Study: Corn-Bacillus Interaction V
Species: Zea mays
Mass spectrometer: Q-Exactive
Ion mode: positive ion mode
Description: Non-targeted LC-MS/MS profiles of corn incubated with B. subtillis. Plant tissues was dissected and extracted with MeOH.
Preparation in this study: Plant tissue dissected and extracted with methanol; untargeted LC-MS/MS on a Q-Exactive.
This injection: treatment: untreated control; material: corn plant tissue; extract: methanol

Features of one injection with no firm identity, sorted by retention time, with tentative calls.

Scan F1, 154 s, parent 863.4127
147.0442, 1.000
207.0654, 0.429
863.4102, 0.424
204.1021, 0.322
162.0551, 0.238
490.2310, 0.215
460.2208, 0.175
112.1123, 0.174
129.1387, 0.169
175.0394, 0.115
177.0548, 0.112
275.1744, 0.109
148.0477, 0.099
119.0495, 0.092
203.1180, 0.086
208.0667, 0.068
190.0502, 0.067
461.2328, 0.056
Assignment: By mass alone: 129.1387 C7H17N2+, 112.1123 C7H14N+.

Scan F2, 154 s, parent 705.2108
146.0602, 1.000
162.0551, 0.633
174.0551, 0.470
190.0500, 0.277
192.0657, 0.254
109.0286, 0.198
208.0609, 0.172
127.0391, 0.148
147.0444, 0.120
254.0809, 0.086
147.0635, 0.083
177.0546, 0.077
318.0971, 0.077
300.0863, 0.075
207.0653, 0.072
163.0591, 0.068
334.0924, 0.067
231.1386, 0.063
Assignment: Formula candidates: C27H37N4O18+ (100% of fragment height).

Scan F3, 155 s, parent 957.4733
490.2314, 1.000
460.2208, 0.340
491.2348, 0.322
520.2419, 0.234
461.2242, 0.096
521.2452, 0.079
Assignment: Tentatively COc1cc(C=CC(=O)NCCCCN(CCCN)C(=O)C=Cc2ccc(O)cc2)ccc1O or a related isomer (C26H33N3O5, [2M+Na]+). Class: Cinnamic acids and derivatives. This ion alone may not settle the call. Estimated probability 0.52.

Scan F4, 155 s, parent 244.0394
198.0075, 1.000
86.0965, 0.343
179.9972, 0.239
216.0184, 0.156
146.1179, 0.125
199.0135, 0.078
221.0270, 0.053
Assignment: Unassigned.

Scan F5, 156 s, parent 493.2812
493.2811, 1.000 <precursor>
265.0860, 0.296 <C17H13O3+>
147.0442, 0.238 <C9H7O2+>
155.1181, 0.195 <C8H15N2O+>
204.1022, 0.180 <C12H14NO2+>
133.1012, 0.175 <C10H13+>
129.1387, 0.131 <C7H17N2+>
128.1071, 0.129 <C7H14NO+>
251.0703, 0.127 <C16H11O3+>
112.1122, 0.112 <C7H14N+>
119.0494, 0.107 <C8H7O+>
275.1751, 0.099 <C16H23N2O2+>
98.0966, 0.097 <C6H12N+>
229.2023, 0.092 <C11H25N4O+>
348.2290, 0.075 <C19H30N3O3+ (loss of C9H7NO)>
464.2542, 0.072 <C27H34N3O4+ (loss of CH3N)>
120.0576, 0.064 <C8H8O+•>
266.0891, 0.059
Assignment: Tentatively O=C1C2c3cc(ccc3OC2c2ccc(O)cc2)C2CC(O)=NCCCN1CCCCNCCCN2 or a related isomer (C28H36N4O4, [M+H]+). Class: 2-arylbenzofuran flavonoids. A better scan would help confirm this. Estimated probability 0.51.
Ranked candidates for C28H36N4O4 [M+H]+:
  O=C1C2c3cc(ccc3OC2c2ccc(O)cc2)C2CC(O)=NCCCN1CCCCNCCCN2 (30%)
  O=C1CC2NCCCCNCCCN(CCCN1)C(=O)C1c3cc2ccc3OC1c1ccc(O)cc1 (7%)
  O=C1CC2NCCCNCCCCN(CCCN1)C(=O)C=Cc1ccc(O)c(c1)Oc1ccc2cc1 (6%)
  O=C1CC2NCCCNCCCCN(CCCN1)C(=O)C1c3c(cccc32)OC1c1ccc(O)cc1 (5%)
  something else (52%)

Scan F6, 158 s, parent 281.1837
281.1833, 1.000 <precursor>
121.0285, 0.249 <C7H5O2+ (loss of C6H21N2NaO)>
139.0392, 0.040 <C7H7O3+ (loss of C6H19N2Na)>
91.0544, 0.033 <C7H7+ (loss of C6H19N2NaO3)>
109.0284, 0.027 <C6H5O2+ (loss of C7H21N2NaO)>
81.0337, 0.027 <C5H5O+>
120.0446, 0.023 <C7H6NO+ (loss of C6H20NNaO2)>
265.0744, 0.022
85.0295, 0.020 <C4H5O2+ (loss of C9H21N2NaO)>
95.0864, 0.018 <C7H11+ (loss of C6H15N2NaO3)>
81.0708, 0.016 <C6H9+>
119.0505, 0.016
97.0292, 0.014 <C5H5O2+ (loss of C8H21N2NaO)>
127.0403, 0.013
120.0816, 0.013 <C8H10N+ (loss of C5H16NNaO3)>
Assignment: Likely Leu-leu-ome, COC(=O)C(CC(C)C)NC(=O)C(N)CC(C)C or a close isomer (C13H26N2O3, [M+Na]+). Class: Carboxylic acids and derivatives. This ion alone may not settle the call. Estimated probability 0.70.

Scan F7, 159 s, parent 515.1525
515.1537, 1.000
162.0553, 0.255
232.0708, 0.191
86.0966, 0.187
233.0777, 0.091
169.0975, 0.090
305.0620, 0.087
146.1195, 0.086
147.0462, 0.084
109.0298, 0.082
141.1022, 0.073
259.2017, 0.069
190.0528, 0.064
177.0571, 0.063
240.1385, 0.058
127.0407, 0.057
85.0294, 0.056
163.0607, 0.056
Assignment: By mass alone: 86.0966 C5H12N+, 85.0294 C4H5O2+. Often a marker: 86.0966 (leucine or isoleucine immonium); isomers are possible.

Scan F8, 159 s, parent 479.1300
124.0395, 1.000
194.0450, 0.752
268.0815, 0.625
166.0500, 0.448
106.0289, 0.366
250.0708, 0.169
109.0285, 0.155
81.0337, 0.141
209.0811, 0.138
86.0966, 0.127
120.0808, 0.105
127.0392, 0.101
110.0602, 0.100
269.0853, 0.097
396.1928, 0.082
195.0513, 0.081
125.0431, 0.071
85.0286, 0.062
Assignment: By mass alone: 120.0808 C8H10N+, 86.0966 C5H12N+, 85.0286 C4H5O2+, 81.0337 C5H5O+. Formula candidates: C21H23N2O11+ (91% of fragment height).

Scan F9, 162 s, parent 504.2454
120.0809, 1.000 <C8H10N+>
177.0549, 0.300 <C10H9O3+>
504.2486, 0.133 <precursor>
441.2147, 0.130 <C26H30N2NaO3+ (loss of CH5NO2)>
86.0966, 0.116 <C5H12N+>
121.0843, 0.093
459.2241, 0.082 <C26H32N2NaO4+ (loss of CH3NO)>
127.0393, 0.073 <C6H7O3+>
145.0305, 0.069
85.0293, 0.061 <C4H5O2+>
147.0460, 0.050
442.2254, 0.049
374.1418, 0.045
162.0568, 0.043
163.0411, 0.042
460.2348, 0.042
265.0905, 0.042
178.0603, 0.042
Assignment: Best ion formula, uncertain: C27H35N3NaO5+. This ion alone may not settle the call. Estimated probability 0.60.

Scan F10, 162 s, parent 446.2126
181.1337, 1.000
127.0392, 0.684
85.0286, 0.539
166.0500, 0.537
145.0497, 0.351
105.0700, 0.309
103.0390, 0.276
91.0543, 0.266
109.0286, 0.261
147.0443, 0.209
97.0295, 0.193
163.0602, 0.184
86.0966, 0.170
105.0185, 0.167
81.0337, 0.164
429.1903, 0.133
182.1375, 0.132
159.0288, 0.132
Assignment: By mass alone: 105.0700 C8H9+, 105.0185 C3H5O4+, 103.0390 C4H7O3+, 91.0543 C7H7+, 86.0966 C5H12N+, 85.0286 C4H5O2+, 81.0337 C5H5O+. Often a marker: 91.0543 (benzyl or tropylium), 86.0966 (leucine or isoleucine immonium); isomers are possible.

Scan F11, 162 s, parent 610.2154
107.0492, 1.000 <C7H7O+>
127.0391, 0.339 <C6H7O3+>
279.0863, 0.231 <C14H15O6+>
145.0497, 0.190 <C6H9O4+>
97.0285, 0.155 <C5H5O2+>
109.0285, 0.149 <C6H5O2+>
297.0966, 0.143 <C14H17O7+>
85.0286, 0.143 <C4H5O2+>
153.0549, 0.121 <C8H9O3+>
108.0526, 0.094
81.0338, 0.087 <C5H5O+>
610.2222, 0.062
177.0553, 0.054 <C10H9O3+>
99.0440, 0.053 <C5H7O2+>
147.0442, 0.047 <C9H7O2+>
91.0551, 0.046 <C7H7+>
280.0893, 0.041
Assignment: Best ion formula, uncertain: C28H36NO14+. Estimated probability 0.70.

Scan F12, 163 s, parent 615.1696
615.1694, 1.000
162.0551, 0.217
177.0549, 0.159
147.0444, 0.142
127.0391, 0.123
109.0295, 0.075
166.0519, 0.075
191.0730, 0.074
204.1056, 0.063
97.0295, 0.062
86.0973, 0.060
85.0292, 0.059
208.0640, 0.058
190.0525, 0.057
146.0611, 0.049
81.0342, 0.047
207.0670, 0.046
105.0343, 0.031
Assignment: By mass alone: 97.0295 C5H5O2+, 86.0973 C5H12N+, 85.0292 C4H5O2+, 81.0342 C5H5O+. Often a marker: 86.0973 (leucine or isoleucine immonium); isomers are possible.

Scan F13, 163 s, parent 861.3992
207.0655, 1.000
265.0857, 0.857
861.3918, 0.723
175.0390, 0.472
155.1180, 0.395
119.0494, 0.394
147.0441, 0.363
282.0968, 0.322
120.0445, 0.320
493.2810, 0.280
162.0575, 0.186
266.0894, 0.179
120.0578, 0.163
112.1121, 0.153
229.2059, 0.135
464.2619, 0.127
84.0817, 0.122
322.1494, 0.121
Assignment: By mass alone: 112.1121 C7H14N+, 84.0817 C5H10N+.

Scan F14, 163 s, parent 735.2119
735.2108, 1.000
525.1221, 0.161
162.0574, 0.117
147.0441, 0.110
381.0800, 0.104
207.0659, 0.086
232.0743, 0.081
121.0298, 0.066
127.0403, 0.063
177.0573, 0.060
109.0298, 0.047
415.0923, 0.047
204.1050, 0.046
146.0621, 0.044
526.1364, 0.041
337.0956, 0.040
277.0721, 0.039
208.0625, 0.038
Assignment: Likely formula C32H40O18 ([M+Na]+, ion C32H40NaO18+).

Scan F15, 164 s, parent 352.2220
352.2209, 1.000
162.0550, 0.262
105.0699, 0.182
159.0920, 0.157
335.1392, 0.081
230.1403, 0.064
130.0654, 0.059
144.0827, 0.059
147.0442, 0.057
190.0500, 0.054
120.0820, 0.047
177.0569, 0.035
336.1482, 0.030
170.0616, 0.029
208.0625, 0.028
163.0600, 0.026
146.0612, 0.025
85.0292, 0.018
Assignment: By mass alone: 159.0920 C10H11N2+, 130.0654 C9H8N+, 105.0699 C8H9+, 85.0292 C4H5O2+. Often a marker: 159.0920 (tryptophan immonium), 130.0654 (indole methylene); isomers are possible.

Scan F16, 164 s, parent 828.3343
828.3322, 1.000 <precursor>
460.2207, 0.466
461.2240, 0.149
162.0550, 0.097 <C9H8NO2+>
207.0654, 0.079 <C11H11O4+>
89.0598, 0.075 <C4H9O2+>
133.0858, 0.041 <C6H13O3+>
147.0443, 0.040 <C9H7O2+>
177.0551, 0.039 <C10H9O3+>
490.2328, 0.032
175.0417, 0.027
190.0528, 0.025
127.0408, 0.023
109.0296, 0.023
314.1889, 0.022
208.0637, 0.021
87.0451, 0.021 <C4H7O2+>
151.0408, 0.020
Assignment: Likely formula C42H51N3O13 ([M+Na]+, ion C42H51N3NaO13+). This ion alone may not settle the call. Estimated probability 0.84.

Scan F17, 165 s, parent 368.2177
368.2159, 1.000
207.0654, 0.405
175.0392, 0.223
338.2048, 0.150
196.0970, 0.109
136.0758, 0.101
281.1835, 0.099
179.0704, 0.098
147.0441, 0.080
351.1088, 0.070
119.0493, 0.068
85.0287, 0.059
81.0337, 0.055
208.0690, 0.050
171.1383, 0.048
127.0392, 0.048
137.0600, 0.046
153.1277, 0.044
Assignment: By mass alone: 153.1277 C10H17O+, 85.0287 C4H5O2+, 81.0337 C5H5O+.

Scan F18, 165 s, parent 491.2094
491.2095, 1.000 <precursor>
347.0952, 0.924 <C12H20NaO10+ (loss of C8H16O2)>
265.0857, 0.203 <C17H13O3+>
133.1013, 0.157 <C10H13+>
348.1049, 0.125
155.1179, 0.094
251.0743, 0.080 <C7H16NaO8+>
229.2019, 0.067
147.0444, 0.059 <C9H7O2+>
464.2560, 0.055
119.0492, 0.054 <C8H7O+>
86.0974, 0.050
98.0975, 0.046
259.0826, 0.045 <C11H15O7+>
85.0293, 0.042 <C4H5O2+>
127.0402, 0.040
476.2649, 0.037
Assignment: Tentatively Nonioside C, CCCCCCCC(=O)OC1OC(COC2OC(CO)C(O)C(O)C2O)C(O)C(O)C1O or a related isomer (C20H36O12, [M+Na]+). Class: Fatty Acyls. Estimated probability 0.51.
Ranked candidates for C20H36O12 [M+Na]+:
  Nonioside C, CCCCCCCC(=O)OC1OC(COC2OC(CO)C(O)C(O)C2O)C(O)C(O)C1O (51%)
  CCCCCCCC(=O)OC1(C2(CO)OC(CO)C(O)C2O)OC(CO)C(O)C(O)C1O (4%)
  CCCCCCCC(=O)OC1OC(CO)C(OC2OC(CO)C(O)C(O)C2O)C(O)C1O (3%)
  something else (42%)

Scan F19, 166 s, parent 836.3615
177.0548, 1.000 <C10H9O3+>
207.0654, 0.423 <C11H11O4+>
147.0442, 0.280 <C9H7O2+>
145.0284, 0.268 <C9H5O2+>
234.1125, 0.263 <C13H16NO3+>
204.1021, 0.239 <C12H14NO2+>
836.3589, 0.224 <precursor>
175.0415, 0.128
322.2127, 0.120 <C17H28N3O3+>
178.0583, 0.118
468.2505, 0.084 <C26H34N3O5+>
162.0549, 0.074 <C9H8NO2+>
498.2615, 0.072
292.2011, 0.063 <C16H26N3O2+>
233.1325, 0.051 <C18H17+>
304.2072, 0.047 <C22H26N+>
208.0715, 0.046
235.1194, 0.044
Assignment: Likely formula C43H53N3O14 ([M+H]+, ion C43H54N3O14+). A better scan would help confirm this. Estimated probability 0.75.

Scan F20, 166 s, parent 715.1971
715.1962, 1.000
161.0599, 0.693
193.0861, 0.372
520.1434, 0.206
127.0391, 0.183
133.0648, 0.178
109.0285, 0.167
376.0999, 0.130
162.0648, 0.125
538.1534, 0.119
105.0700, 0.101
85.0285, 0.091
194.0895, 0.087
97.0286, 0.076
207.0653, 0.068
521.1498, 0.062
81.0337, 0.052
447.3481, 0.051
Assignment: By mass alone: 105.0700 C8H9+, 85.0285 C4H5O2+.

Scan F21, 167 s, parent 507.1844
507.1836, 1.000 <precursor>
347.0959, 0.850
285.0944, 0.179 <C11H18NaO7+>
287.0736, 0.124 <C10H16NaO8+>
348.0992, 0.122
177.0545, 0.082 <C10H9O3+>
86.0967, 0.064
329.0851, 0.060
147.0447, 0.045 <C9H7O2+>
203.0527, 0.044 <C6H12NaO6+>
127.0405, 0.036
445.1912, 0.035
Assignment: Best ion formula, uncertain: C23H32NaO11+. Estimated probability 0.51.

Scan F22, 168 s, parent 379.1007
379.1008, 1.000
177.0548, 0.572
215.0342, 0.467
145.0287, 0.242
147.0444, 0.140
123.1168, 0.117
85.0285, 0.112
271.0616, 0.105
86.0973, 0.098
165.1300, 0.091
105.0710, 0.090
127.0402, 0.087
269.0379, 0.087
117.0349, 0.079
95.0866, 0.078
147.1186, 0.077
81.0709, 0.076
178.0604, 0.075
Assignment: By mass alone: 123.1168 C9H15+, 95.0866 C7H11+, 86.0973 C5H12N+, 85.0285 C4H5O2+, 81.0709 C6H9+. Often a marker: 86.0973 (leucine or isoleucine immonium); isomers are possible.

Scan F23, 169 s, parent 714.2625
161.0599, 1.000 <C10H9O2+>
193.0861, 0.670 <C11H13O3+>
127.0390, 0.325 <C6H7O3+>
109.0286, 0.255 <C6H5O2+>
133.0649, 0.247 <C9H9O+>
85.0286, 0.125 <C4H5O2+>
105.0700, 0.106 <C8H9+>
97.0285, 0.100 <C5H5O2+>
81.0337, 0.091 <C5H5O+>
162.0660, 0.083
177.0553, 0.083 <C10H9O3+>
194.0924, 0.083
141.0184, 0.066 <C6H5O4+>
147.0460, 0.065
447.3464, 0.058
145.0515, 0.055
99.0451, 0.049 <C5H7O2+>
207.0689, 0.046
Assignment: Likely formula C32H40O17 ([M+NH4]+, ion C32H44NO17+). This ion alone may not settle the call. Estimated probability 0.85.

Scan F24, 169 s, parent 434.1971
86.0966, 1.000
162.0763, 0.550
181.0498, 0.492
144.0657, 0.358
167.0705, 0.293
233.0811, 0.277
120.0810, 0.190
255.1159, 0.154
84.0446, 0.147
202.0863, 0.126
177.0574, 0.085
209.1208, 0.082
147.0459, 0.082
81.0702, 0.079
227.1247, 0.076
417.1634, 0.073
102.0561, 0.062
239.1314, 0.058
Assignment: Formula candidates: C26H28NO5+ (84% of fragment height). If right, neutral C26H27NO5, [M+H]+. Under C26H28NO5+: fragments: 255.1159 C20H15+, 233.0811 C13H13O4+, 202.0863 C12H12NO2+, 181.0498 C9H9O4+, 167.0705 C9H11O3+, 162.0763 C6H12NO4+, 144.0657 C6H10NO3+, 120.0810 C8H10N+, 86.0966 C5H12N+, 84.0446 C4H6NO+, 81.0702 C6H9+.

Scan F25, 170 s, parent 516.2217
207.0654, 1.000 <C11H11O4+>
516.2189, 0.578 <precursor>
175.0392, 0.405 <C10H7O3+>
232.0708, 0.359 <C11H13NaO4+•>
147.0441, 0.180 <C9H7O2+>
177.0549, 0.157 <C10H9O3+>
306.1310, 0.130 <C14H21NNaO5+>
247.0945, 0.099 <C12H16NaO4+>
119.0494, 0.085 <C8H7O+>
86.0967, 0.082 <C5H12N+>
351.1137, 0.059
233.0791, 0.057 <C11H14NaO4+>
146.0620, 0.052
85.0295, 0.050
145.0302, 0.048
262.1089, 0.042 <C14H16NO4+>
276.1250, 0.042
81.0344, 0.041 <C5H5O+>
Assignment: [M+Na]+ of C25H35NO9; best candidate, uncertain: COc1cc(C(NCCO)C(CO)Oc2c(OC)cc(C=CCO)cc2OC)cc(OC)c1OC. Estimated probability 0.70.
Ranked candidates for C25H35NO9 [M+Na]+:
  COc1cc(C(NCCO)C(CO)Oc2c(OC)cc(C=CCO)cc2OC)cc(OC)c1OC (70%)
  something else (30%)
